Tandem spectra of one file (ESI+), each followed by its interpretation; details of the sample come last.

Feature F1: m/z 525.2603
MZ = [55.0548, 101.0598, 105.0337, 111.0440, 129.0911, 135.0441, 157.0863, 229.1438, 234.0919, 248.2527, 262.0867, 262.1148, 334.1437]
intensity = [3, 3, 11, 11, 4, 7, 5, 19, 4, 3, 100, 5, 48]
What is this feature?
Ranked ion formulas (unconfirmed): C29H37N2O7+ 0.75. The first would be C29H36N2O7 as [M+H]+. If C29H37N2O7+: assigned ions: 334.1437 C21H20NO3+, 262.0867 C17H12NO2+, 234.0919 C16H12NO+, 229.1438 C12H21O4+, 157.0863 C8H13O3+, 135.0441 C8H7O2+, 111.0440 C6H7O2+, 105.0337 C7H5O+. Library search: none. Retention time: 342 s.

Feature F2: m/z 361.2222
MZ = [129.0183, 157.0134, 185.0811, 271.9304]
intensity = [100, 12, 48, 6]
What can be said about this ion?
[M+H]+ of C18H32O7, probably Tributyl citrate, CCCCOC(=O)CC(O)(CC(=O)OCCCC)C(=O)OCCCC. Confidence 0.82. Retention time: 364 s.
Peak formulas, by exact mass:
185.0811: C9H13O4+
157.0134: C6H5O5+
129.0183: C5H5O4+
Candidates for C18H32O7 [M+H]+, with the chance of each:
Tributyl citrate, CCCCOC(=O)CC(O)(CC(=O)OCCCC)C(=O)OCCCC (0.82)
tris(2-methylpropyl) 2-hydroxypropane-1,2,3-tricarboxylate, CC(C)COC(=O)CC(O)(CC(=O)OCC(C)C)C(=O)OCC(C)C (0.05)
other (0.13)

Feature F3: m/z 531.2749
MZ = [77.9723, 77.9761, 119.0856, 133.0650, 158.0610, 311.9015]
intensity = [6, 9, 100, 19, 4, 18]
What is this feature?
Small ions: 119.0856 C9H11+. Ranked ion formulas (unconfirmed): C33H39O6+ 0.38. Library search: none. Retention time: 392 s.

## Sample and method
Organism: Homo sapiens
Mass spectrometer: Q Exactive
Study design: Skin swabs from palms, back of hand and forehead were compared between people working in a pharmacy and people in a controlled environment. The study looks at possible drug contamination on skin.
This injection: material: skin swab
Project: Pharm vs Control Skin study
